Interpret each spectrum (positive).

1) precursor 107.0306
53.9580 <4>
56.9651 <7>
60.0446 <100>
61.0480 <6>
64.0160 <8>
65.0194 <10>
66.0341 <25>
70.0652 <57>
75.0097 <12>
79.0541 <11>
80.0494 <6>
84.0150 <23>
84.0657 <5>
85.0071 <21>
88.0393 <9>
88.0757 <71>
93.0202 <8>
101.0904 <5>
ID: No confident formula. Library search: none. Retention time: 12.1 min.

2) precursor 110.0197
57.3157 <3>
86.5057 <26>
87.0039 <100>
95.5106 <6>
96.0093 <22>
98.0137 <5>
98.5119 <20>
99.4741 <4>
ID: Probably not a sample metabolite as such: magnesium adduct ion, MgC2H4N3O+. This scan alone may not settle the call. Estimated probability 0.90. Retention time: 12.1 min.

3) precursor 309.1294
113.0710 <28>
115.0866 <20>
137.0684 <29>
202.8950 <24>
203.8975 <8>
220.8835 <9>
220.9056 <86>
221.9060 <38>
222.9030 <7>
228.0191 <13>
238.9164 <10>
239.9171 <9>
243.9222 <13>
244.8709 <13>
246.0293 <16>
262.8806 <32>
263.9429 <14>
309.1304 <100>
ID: By mass alone: 115.0866 C5H11N2O+, 113.0710 C5H9N2O+. No confident formula. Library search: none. Retention time: 12.1 min.

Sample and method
Species: Equus quagga boehmi
Acquired on: Q Exactive
Run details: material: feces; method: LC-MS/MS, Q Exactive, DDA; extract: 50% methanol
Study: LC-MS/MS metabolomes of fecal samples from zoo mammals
Keywords: Feces
